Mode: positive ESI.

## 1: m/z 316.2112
s (above 33% of base peak) | 102.0914 [C5H12NO+] / 316.2118 [C16H30NO5+ (precursor)]
m (8-33%) | 123.1169 [C9H15+]
w (below 8%) | 62.0605 [C2H8NO+] / 81.0702 [C6H9+] / 115.0392
Result: Ion C16H30NO5+, likely [M+H]+ of C16H29NO5; structure open. Class: Fatty Acyls. Retention 100 s.
Ranked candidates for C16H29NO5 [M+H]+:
  COC(=O)CCC(=O)OCCN1C(C)(C)CC(O)CC1(C)C (0.11)
  CC1(C)CC(OC(=O)CCCC(=O)O)CC(C)(C)N1CCO (in silico) (0.03)
  COC(=O)CCC(=O)OC1CC(C)(C)N(CCO)C(C)(C)C1 (in silico) (0.03)
  something else (0.83)

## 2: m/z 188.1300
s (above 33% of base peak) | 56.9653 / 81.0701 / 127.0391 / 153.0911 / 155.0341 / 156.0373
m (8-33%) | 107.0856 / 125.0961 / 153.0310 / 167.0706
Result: By mass alone: 81.0701 C6H9+. Retention 102 s.

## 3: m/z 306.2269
s (above 33% of base peak) | 85.0285 [C4H5O2+] / 99.0442 [C5H7O2+] / 103.0389 [C4H7O3+] / 123.0439 [C7H7O2+] / 127.0392 [C6H7O3+] / 137.0598 [C8H9O2+] / 139.0393 [C7H7O3+] / 143.1068 [C8H15O2+] / 191.0706 / 225.1496 [C13H21O3+ (loss of C2H11NO2)]
Result: Best ion formula, uncertain: C15H32NO5+. A better scan would help confirm this. Retention 102 s.

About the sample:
Sample origin: Homo sapiens
Acquired on: Q Exactive
Study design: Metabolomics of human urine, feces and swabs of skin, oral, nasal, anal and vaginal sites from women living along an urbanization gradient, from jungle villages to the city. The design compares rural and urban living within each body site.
Run details: material: arm skin; method: C18 positive ESI, Q Exactive; clinical group: healthy; extract: ethanol-water (9:1)
Data set: Amerindians UrbanizationGradient
MassIVE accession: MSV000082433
